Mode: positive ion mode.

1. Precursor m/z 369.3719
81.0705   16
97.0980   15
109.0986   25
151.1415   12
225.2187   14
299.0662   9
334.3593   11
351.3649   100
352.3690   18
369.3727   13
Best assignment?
The ion is C24H49O2+. Observed at 8.6 min.

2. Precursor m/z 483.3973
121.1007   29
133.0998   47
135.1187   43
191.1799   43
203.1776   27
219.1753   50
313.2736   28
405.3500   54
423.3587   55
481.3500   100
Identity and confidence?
Neutral losses: C6H6 to 405.3500. Fragments with one fitting formula: 121.1007 C9H13+. Observed at 8.4 min.

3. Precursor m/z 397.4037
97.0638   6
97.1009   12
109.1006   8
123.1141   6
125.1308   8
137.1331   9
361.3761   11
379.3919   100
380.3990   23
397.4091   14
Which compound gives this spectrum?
Likely formula C26H52O2 ([M+H]+, ion C26H53O2+). Observed at 9.1 min.
Peak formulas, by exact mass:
  97.0638 C6H9O+
  97.1009 C7H13+
  109.1006 C8H13+
  137.1331 C10H17+
  379.3919 C26H51O+ (H2O lost)

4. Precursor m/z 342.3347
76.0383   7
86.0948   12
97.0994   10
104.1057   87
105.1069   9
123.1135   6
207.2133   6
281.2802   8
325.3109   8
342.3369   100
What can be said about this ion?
The ion is C21H44NO2+. This scan alone may not settle the call. Observed at 7.4 min.

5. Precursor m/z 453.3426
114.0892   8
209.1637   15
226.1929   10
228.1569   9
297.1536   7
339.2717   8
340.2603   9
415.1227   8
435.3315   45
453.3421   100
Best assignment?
The ion is C24H45N4O4+. Class: Lactams. This scan alone may not settle the call. Observed at 2.9 min.
Peak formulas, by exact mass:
  209.1637 C12H21N2O+
  297.1536 C13H21N4O4+
  435.3315 C24H43N4O3+ (H2O lost)
  453.3421 C24H45N4O4+ precursor

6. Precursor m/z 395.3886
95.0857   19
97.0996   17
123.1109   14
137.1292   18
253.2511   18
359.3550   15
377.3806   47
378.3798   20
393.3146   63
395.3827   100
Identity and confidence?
Fragments with one fitting formula: 95.0857 C7H11+. Observed at 8.5 min.

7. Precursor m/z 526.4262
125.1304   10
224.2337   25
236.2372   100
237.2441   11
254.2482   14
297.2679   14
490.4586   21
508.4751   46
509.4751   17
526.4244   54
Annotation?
Unknown. Observed at 9.0 min.

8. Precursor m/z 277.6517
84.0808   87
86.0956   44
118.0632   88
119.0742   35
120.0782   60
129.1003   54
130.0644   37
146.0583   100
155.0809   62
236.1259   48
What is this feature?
Not annotated. Observed at 2.8 min.

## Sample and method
Species: Homo sapiens
MS platform: maXis
Study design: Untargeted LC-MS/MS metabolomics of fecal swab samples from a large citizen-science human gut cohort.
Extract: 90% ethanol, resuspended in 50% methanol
Clinical group: unhealthy (not otherwise specified)
Material: feces
Study: AmericanGut3K dataset
Tags: Fecal
